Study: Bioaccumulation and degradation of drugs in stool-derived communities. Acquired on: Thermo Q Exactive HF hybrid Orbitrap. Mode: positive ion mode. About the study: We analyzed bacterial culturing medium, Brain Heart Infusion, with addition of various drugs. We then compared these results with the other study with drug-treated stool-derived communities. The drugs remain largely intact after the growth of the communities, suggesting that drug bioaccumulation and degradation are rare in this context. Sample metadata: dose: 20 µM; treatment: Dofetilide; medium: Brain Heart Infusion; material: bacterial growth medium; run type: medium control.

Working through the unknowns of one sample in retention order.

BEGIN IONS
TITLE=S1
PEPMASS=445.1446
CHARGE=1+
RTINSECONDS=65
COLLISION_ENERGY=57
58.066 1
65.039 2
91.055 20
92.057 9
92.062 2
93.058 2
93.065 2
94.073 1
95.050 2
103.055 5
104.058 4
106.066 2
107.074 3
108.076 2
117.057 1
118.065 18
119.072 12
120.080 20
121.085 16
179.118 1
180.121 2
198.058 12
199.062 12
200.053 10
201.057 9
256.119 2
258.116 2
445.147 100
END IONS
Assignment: By mass alone: 118.065 C8H8N+, 106.066 C7H8N+, 103.055 C8H7+, 95.050 C6H7O+, 91.055 C7H7+, 65.039 C5H5+, 58.066 C3H8N+.

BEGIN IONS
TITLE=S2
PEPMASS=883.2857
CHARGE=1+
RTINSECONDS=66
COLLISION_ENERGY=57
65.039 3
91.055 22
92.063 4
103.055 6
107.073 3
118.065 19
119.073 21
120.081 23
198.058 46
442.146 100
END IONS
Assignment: Possibly a dimer of the ion at 442.146. By mass alone: 120.081 C8H10N+, 118.065 C8H8N+, 103.055 C8H7+, 91.055 C7H7+.

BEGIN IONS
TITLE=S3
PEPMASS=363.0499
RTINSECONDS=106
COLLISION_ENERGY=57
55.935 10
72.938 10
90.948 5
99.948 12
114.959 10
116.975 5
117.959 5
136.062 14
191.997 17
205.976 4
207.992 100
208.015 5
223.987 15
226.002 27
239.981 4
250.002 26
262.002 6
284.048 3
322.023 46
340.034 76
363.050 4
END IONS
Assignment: Likely iron adduct ion: FeC10H24O8Cl+. (p = 0.62)

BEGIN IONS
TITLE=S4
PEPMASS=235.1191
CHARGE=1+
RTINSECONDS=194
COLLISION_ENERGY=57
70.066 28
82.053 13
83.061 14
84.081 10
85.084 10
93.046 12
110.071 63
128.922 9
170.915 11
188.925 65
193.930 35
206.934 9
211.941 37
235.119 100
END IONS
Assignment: The ion is C11H15N4O2+.
